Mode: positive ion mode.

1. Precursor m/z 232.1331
135.1019 6
158.0945 6
161.0834 10
162.0923 7
175.0988 17 = C11H13NO+•
176.1066 8 = C11H14NO+ loss of C3H4O
189.0793 48
204.1021 100 = C12H14NO2+ loss of C2H4
205.1059 10
232.1304 14 = precursor
-> Likely formula C14H17NO2 ([M+H]+, ion C14H18NO2+). This scan alone may not settle the call. Confidence 0.92. Retention 313 s.
Candidates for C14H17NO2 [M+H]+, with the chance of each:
- Pyrrolidine, 1-(m-methoxycinnamoyl)-, COc1cccc(C=CC(=O)N2CCCC2)c1, p=0.32
- Piperlotine A, COc1ccc(C=CC(=O)N2CCCC2)cc1, p=0.05
- something else, p=0.63

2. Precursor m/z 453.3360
135.1158 26 = C10H15+
147.1158 27 = C11H15+
161.1324 24 = C12H17+
173.1316 39 = C13H17+
175.1464 24
185.1313 24 = C14H17+
187.1478 38 = C14H19+
435.3268 100
436.3265 38
453.3354 46 = precursor
-> Ion formula C30H45O3+; adduct and structure open. Confidence 1.00. Retention 323 s.

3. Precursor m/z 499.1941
137.0596 29 = C8H9O2+
153.0538 20 = C8H9O3+
163.0757 6 = C10H11O2+
177.0549 14 = C10H9O3+
179.0689 17 = C10H11O3+
379.1517 22
380.1555 7
439.1724 22 = C23H28NaO7+ loss of C2H4O2
440.1753 8
499.1941 100 = precursor
-> [M+Na]+ of C25H32O9; best candidate, uncertain: COc1cc(CCC(CC(CCc2cc(O)c(O)c(OC)c2)OC(C)=O)OC(C)=O)ccc1O. Confidence 0.54. Retention 331 s.
Candidates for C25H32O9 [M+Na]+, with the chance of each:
- COc1cc(CCC(CC(CCc2cc(O)c(O)c(OC)c2)OC(C)=O)OC(C)=O)ccc1O, p=0.54
- something else, p=0.46

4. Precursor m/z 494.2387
137.0590 96 = C8H9O2+
147.0442 15 = C9H7O2+
153.0544 69 = C8H9O3+
163.0744 42 = C10H11O2+
179.0700 100 = C10H11O3+
180.0734 18
193.0863 28
217.1232 24
333.2054 20 = C20H29O4+
357.1683 23 = C21H25O5+
-> [M+NH4]+ of C25H32O9; a weak lead is COc1cc(CCC(CC(CCc2cc(O)c(O)c(OC)c2)OC(C)=O)OC(C)=O)ccc1O or something close to it. Confidence 0.52. Retention 333 s.
Candidates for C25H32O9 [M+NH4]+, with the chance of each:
- COc1cc(CCC(CC(CCc2cc(O)c(O)c(OC)c2)OC(C)=O)OC(C)=O)ccc1O, p=0.39
- something else, p=0.61

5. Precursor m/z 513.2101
137.0595 25 = C8H9O2+
163.0739 7 = C10H11O2+
167.0696 35 = C9H11O3+
189.0508 7 = C9H10NaO3+
193.0853 23 = C11H13O3+
393.1682 35 = C24H25O5+
394.1700 11
453.1882 24
454.1925 7
513.2084 100 = precursor
-> [M+Na]+ of C26H34O9; best candidate, uncertain: COc1cc(CCC(CC(CCc2cc(OC)c(O)c(OC)c2)OC(C)=O)OC(C)=O)ccc1O. Confidence 0.66. Retention 354 s.
Candidates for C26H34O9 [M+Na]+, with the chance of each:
- COc1cc(CCC(CC(CCc2cc(OC)c(O)c(OC)c2)OC(C)=O)OC(C)=O)ccc1O, p=0.66
- something else, p=0.34

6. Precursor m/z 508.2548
137.0597 41 = C8H9O2+
163.0769 30
167.0702 100 = C9H11O3+
168.0724 12
193.0858 84 = C11H13O3+
207.1041 14 = C15H13N+•
217.1217 16 = C14H17O2+
371.1863 12 = C25H25NO2+•
393.1669 12 = C24H25O5+
453.1855 10
-> [M+NH4]+ of C26H34O9; best candidate, uncertain: COc1cc(CCC(CC(CCc2cc(OC)c(O)c(OC)c2)OC(C)=O)OC(C)=O)ccc1O. Class: Diarylheptanoids. Confidence 0.55. Retention 355 s.
Candidates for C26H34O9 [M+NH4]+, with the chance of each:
- COc1cc(CCC(CC(CCc2cc(OC)c(O)c(OC)c2)OC(C)=O)OC(C)=O)ccc1O, p=0.55
- something else, p=0.45

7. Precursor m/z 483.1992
137.0591 61 = C8H9O2+
138.0620 12
159.0404 13 = C8H8NaO2+
163.0746 21 = C10H11O2+
164.0789 5
217.1207 10 = C14H17O2+
321.0473 10
363.1608 13
423.1751 21 = C23H28NaO6+ loss of C2H4O2
483.1995 100 = precursor
-> [M+Na]+ of C25H32O8; best candidate, uncertain: Diacetoxy-1,7-bis-(4-hydroxy-3-methoxy-phenyl)heptane, COc1cc(CCC(CC(CCc2ccc(O)c(OC)c2)OC(C)=O)OC(C)=O)ccc1O. This ion alone may not settle the call. Confidence 0.54. Retention 359 s.

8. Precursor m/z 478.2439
122.0379 6
131.0493 7 = C9H7O+
133.0641 8 = C9H9O+
137.0587 100 = C8H9O2+
138.0643 8
163.0745 42 = C10H11O2+
177.0906 15 = C11H13O2+
217.1218 21 = C14H17O2+
341.1696 6
342.2088 6
-> [M+NH4]+ of C25H32O8; best candidate, uncertain: Diacetoxy-1,7-bis-(4-hydroxy-3-methoxy-phenyl)heptane, COc1cc(CCC(CC(CCc2ccc(O)c(OC)c2)OC(C)=O)OC(C)=O)ccc1O. Confidence 0.59. Retention 360 s.
Candidates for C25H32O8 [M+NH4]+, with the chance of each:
- Diacetoxy-1,7-bis-(4-hydroxy-3-methoxy-phenyl)heptane, COc1cc(CCC(CC(CCc2ccc(O)c(OC)c2)OC(C)=O)OC(C)=O)ccc1O, p=0.59
- something else, p=0.41

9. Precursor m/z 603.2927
313.1411 100
314.1441 15
315.1557 40 = C17H24NaO4+
316.1617 5
-> Ion formula probably C34H44NaO8+. Confidence 0.79. Retention 362 s.

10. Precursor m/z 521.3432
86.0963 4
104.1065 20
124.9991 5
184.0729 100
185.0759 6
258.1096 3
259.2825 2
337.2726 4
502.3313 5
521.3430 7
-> Probably LPC 18:2, C26H50NO7P, as [M+H]+. The selected precursor is its M+1 isotope peak. Confidence 0.79. Retention 408 s.

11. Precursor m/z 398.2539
122.0357 2
131.0486 13 = C9H7O+
137.0594 100 = C8H9O2+
138.0622 9
145.0637 5 = C10H9O+
163.0752 40 = C10H11O2+
164.0784 3
177.0910 15 = C11H13O2+
261.1849 13 = C17H25O2+
262.1891 3
-> [M+NH4]+ of C21H32O6; a weak lead is Diacetoxy-6-gingerdiol, CCCCCC(CC(CCc1ccc(O)c(OC)c1)OC(C)=O)OC(C)=O or something close to it. Confidence 0.65. Retention 423 s.
Candidates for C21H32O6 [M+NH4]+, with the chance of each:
- Diacetoxy-6-gingerdiol, CCCCCC(CC(CCc1ccc(O)c(OC)c1)OC(C)=O)OC(C)=O, p=0.65
- something else, p=0.35

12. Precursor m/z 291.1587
117.0328 19 = C8H5O+
137.0587 26 = C8H9O2+
141.0904 18 = C8H13O2+ (*C(=O)C=C(O)CCCCC)
143.0488 22 = C10H7O+
145.0277 74 = C9H5O2+
149.0594 16 = C9H9O2+ (*C=Cc1ccc(O)c(OC)c1)
177.0542 100 = C10H9O3+ feruloyl acylium
241.1221 15 = C16H17O2+ loss of CH6O2
273.1483 11 = C17H21O3+ loss of H2O
291.1588 17 = precursor
-> Likely 1-Dehydro-[6]-gingerdione, CCCCCC(O)=CC(=O)C=Cc1ccc(O)c(OC)c1 (C17H22O4, [M+H]+). Confidence 0.74. Retention 429 s.
Candidates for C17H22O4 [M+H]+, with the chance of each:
- 1-Dehydro-[6]-gingerdione, CCCCCC(O)=CC(=O)C=Cc1ccc(O)c(OC)c1, p=0.74
- something else, p=0.26

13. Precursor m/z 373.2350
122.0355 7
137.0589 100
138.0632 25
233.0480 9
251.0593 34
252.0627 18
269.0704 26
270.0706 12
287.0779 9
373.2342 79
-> Likely 10-Gingerol, CCCCCCCCCC(O)CC(=O)CCc1ccc(O)c(OC)c1 or a close isomer (C21H34O4, [M+Na]+). Retention 439 s.

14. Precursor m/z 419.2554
98.9843 11 = H4O4P+
151.0748 100 = C9H11O2+
155.0098 22 = C3H8O5P+
177.0899 66 = C11H13O2+
178.0955 10
191.1052 15 = C12H15O2+
275.1995 18 = C18H27O2+
297.1843 9 = C20H25O2+
357.2025 25
417.2264 79
-> Ion formula probably C21H40O6P+. This scan alone may not settle the call. Confidence 0.76. Retention 448 s.

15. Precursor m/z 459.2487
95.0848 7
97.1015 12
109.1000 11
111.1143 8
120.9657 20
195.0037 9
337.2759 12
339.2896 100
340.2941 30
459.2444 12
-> Ion formula C21H41NaO7P+; adduct and structure open. Retention 448 s.

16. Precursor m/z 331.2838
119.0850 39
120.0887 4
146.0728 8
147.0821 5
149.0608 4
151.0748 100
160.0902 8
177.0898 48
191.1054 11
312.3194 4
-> Ranked ion formulas (unconfirmed): C19H39O4+ (50% of fragment height). Top candidate: [M+H]+ of C19H38O4. By mass alone: 119.0850 C9H11+. Retention 448 s.

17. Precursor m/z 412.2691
146.0719 3
151.0750 100 = C9H11O2+
152.0782 9
177.0906 53 = C11H13O2+
178.0944 5
191.1069 13 = C12H15O2+
192.1097 2
205.1220 2
275.2007 14 = C18H27O2+
276.2041 3
-> Likely CCCCCC(CC(CCc1ccc(OC)c(OC)c1)OC(C)=O)OC(C)=O or a close isomer (C22H34O6, [M+NH4]+). Class: Fatty Acyls. Confidence 0.76. Retention 449 s.
Candidates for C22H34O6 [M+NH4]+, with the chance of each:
- CCCCCC(CC(CCc1ccc(OC)c(OC)c1)OC(C)=O)OC(C)=O, p=0.76
- something else, p=0.24

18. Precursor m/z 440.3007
97.1000 10 = C7H13+
98.9839 16
109.1015 11 = C8H13+
135.1141 9
155.0101 22
173.0196 10
265.2513 11 = C18H33O+
339.2898 100 = C21H39O3+
340.2925 56
341.2967 10
-> Ion formula probably C24H42NO6+. Confidence 0.60. Retention 449 s.

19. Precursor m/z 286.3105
58.0671 5
71.0852 2 = C5H11+
137.0569 2
180.0794 8
268.2560 2
268.2984 26 = C18H38N+ loss of H2O
269.3002 4
286.3100 100 = precursor
-> Likely formula C18H39NO ([M+H]+, ion C18H40NO+). Confidence 0.82. Retention 452 s.

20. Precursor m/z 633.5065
183.1738 5 = C12H23O+
383.3152 5 = C23H43O4+
405.2951 4 = C23H42NaO4+
411.3477 19 = C25H47O4+
412.3463 6
433.3299 7
439.3796 7
461.3619 4
467.4123 6
633.5060 100 = precursor
-> Ion formula probably C37H70NaO6+. Retention 457 s.

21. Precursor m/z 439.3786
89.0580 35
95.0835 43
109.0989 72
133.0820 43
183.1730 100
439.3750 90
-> Ion formula probably C27H51O4+. Retention 496 s.

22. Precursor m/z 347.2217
137.0596 20 = C8H9O2+
143.0484 12 = C10H7O+
145.0276 48 = C9H5O2+
149.0582 9
177.0546 100 = C10H9O3+
178.0578 11
197.1529 13 = C12H21O2+ (*C(O)=CC(=O)CCCCCCCCC)
203.0694 9 = C12H11O3+
329.2112 10 = C21H29O3+ loss of H2O
347.2220 32 = precursor
-> Likely CCCCCCCCCC(=O)C=C(O)C=Cc1ccc(O)c(OC)c1 (C21H30O4, [M+H]+). Confidence 0.74. Retention 513 s.
Candidates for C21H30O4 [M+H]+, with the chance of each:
- CCCCCCCCCC(=O)C=C(O)C=Cc1ccc(O)c(OC)c1, p=0.74
- something else, p=0.26

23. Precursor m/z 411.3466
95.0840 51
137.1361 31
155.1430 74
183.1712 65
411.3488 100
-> Ion formula C25H47O4+; adduct and structure open. Retention 513 s.

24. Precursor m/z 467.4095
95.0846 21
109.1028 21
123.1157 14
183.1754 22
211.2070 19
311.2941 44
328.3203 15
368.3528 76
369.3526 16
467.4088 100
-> By mass alone: 123.1157 C9H15+, 95.0846 C7H11+. Retention 516 s.

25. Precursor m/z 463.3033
95.0833 16
109.1021 16
149.0989 10
263.1253 100 = C13H20NaO4+
264.1247 14
461.2864 16
463.3025 63 = precursor
-> Ion formula probably C25H44NaO6+. This ion alone may not settle the call. Confidence 0.88. Retention 524 s.

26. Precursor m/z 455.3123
107.0841 3
109.1007 4
127.1118 2
135.1165 6 = C10H15+
137.0592 100 = C8H9O2+
138.0626 11
263.2042 2
315.1957 3
452.5218 20
453.5299 8
-> Ion formula probably C29H43O4+. Confidence 0.80. Retention 525 s.

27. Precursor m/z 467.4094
71.0858 9 = C5H11+
81.0693 6 = C6H9+
85.1020 17
95.0852 37 = C7H11+
109.0998 28
123.1156 9 = C9H15+
183.1730 24 = C12H23O+
211.2041 17 = C14H27O+
242.2847 11
467.4072 100 = precursor
-> Ion formula probably C29H55O4+. May be an in-source fragment. Confidence 0.57. Retention 544 s.

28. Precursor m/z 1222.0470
183.1734 8 = C12H23O+
383.3157 75 = C23H43O4+
384.3186 19
411.3468 100 = C25H47O4+
412.3507 27
413.3505 4
439.3782 46 = C27H51O4+
440.3819 13
467.4099 67 = C29H55O4+
468.4136 17
-> Ion formula probably C74H141O12+. Retention 544 s.

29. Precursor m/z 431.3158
95.0859 4 = C7H11+
131.0485 16 = C9H7O+
137.0593 100 = C8H9O2+
138.0629 7
145.0635 3
151.0762 3
163.0750 39 = C10H11O2+
164.0802 4
177.0915 15
261.1863 8
-> Likely formula C27H42O4 ([M+H]+, ion C27H43O4+). Confidence 0.71. Retention 545 s.
Candidates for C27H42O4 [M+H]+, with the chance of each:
- CCCCCC1CC(CCc2ccc(O)c(OC)c2)OC(C=C(C)CCC=C(C)C)O1, p=0.49
- something else, p=0.51

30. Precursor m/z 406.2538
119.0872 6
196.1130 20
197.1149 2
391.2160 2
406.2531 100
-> Ion formula probably C30H32N+. Retention 551 s.

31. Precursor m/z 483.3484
122.0341 3
135.1159 5 = C10H15+
137.0590 100 = C8H9O2+
138.0635 12
151.0756 3
155.1422 5 = C10H19O+
265.2150 3
291.2296 2
480.5503 18
481.5527 8
-> Ion formula probably C31H47O4+. May be an in-source fragment. Confidence 0.51. Retention 556 s.

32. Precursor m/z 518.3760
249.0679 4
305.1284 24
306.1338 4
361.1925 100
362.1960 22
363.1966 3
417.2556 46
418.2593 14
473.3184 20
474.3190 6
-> Ranked ion formulas (unconfirmed): C31H53NO3P+ (60% of fragment height). Precursor loses C2H7N to 473.3184. Retention 587 s.

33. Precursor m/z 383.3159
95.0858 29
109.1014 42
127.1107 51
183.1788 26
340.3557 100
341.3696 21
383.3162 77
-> Ion formula probably C23H43O4+. Retention 600 s.

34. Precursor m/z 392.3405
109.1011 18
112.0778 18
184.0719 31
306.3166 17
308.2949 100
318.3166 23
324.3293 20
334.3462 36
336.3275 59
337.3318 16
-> By mass alone: 109.1011 C8H13+. Retention 603 s.

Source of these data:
Source given for the study: food metagenome
Acquired on: maXis
Material: beverage
Food category: beverage_nonalcoholic
Setting: liquid
Extract: ethanol-water (9:1)
Method: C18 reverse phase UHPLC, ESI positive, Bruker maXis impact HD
Study: GFOP - Food - Beverage - Data set 1
